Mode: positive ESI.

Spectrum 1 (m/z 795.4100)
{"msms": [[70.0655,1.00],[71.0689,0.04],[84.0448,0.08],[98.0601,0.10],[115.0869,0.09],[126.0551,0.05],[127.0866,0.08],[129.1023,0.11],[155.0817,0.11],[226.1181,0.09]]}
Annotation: By mass alone: 155.0817 C7H11N2O2+, 129.1023 C6H13N2O+, 127.0866 C6H11N2O+, 115.0869 C5H11N2O+, 98.0601 C5H8NO+, 84.0448 C4H6NO+, 70.0655 C4H8N+. Possible markers: 70.0655 (proline immonium). No confident formula. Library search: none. RT = 2.9 min

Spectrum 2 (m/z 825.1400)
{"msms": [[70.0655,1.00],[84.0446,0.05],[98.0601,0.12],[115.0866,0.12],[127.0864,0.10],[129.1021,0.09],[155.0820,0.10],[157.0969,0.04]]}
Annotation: By mass alone: 155.0820 C7H11N2O2+, 129.1021 C6H13N2O+, 127.0864 C6H11N2O+, 115.0866 C5H11N2O+, 98.0601 C5H8NO+, 70.0655 C4H8N+. Possible markers: 70.0655 (proline immonium). No confident formula. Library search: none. RT = 3.1 min

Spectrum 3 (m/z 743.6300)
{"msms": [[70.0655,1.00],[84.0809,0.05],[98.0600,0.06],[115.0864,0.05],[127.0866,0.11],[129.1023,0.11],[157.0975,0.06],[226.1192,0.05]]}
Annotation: By mass alone: 157.0975 C7H13N2O2+, 129.1023 C6H13N2O+, 127.0866 C6H11N2O+, 115.0864 C5H11N2O+, 98.0600 C5H8NO+, 84.0809 C5H10N+, 70.0655 C4H8N+. Possible markers: 70.0655 (proline immonium). No confident formula. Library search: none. RT = 3.6 min

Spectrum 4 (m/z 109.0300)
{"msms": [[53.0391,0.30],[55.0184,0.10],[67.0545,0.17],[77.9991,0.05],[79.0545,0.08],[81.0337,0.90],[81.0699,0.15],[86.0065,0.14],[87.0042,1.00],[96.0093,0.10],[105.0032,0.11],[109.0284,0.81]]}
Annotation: C6H5O2+; most likely C6H4O2 as [M+H]+. No structure assigned. RT = 4.5 min

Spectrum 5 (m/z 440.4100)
{"msms": [[51.0149,0.05],[54.9721,0.05],[61.9507,0.05],[62.0605,0.30,"C2H8NO+"],[80.9483,0.06],[85.0652,0.08,"C5H9O+"],[102.0913,0.32,"C5H12NO+"],[114.1247,0.06],[210.9028,0.07],[283.2626,0.74,"C18H35O2+"],[284.2658,0.07],[340.3224,0.90],[341.3293,0.08],[440.4095,1.00,"precursor"]]}
Annotation: C27H54NO3+; most likely C27H53NO3 as [M+H]+. No structure assigned. Confidence 0.95. RT = 7.2 min.
Possible structures for C27H53NO3 [M+H]+ (probability): CCCCCCCCCCCCCCCC(=O)OCCN1C(C)(C)CC(O)CC1(C)C (in silico): 20% | other: 80%

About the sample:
Species: Homo sapiens
Mass spectrometer: Q Exactive
Material: saliva
Extract: 80% methanol
Time: waking
Data set: SEED - Saliva Dataset
Tags: saliva, human, SEED
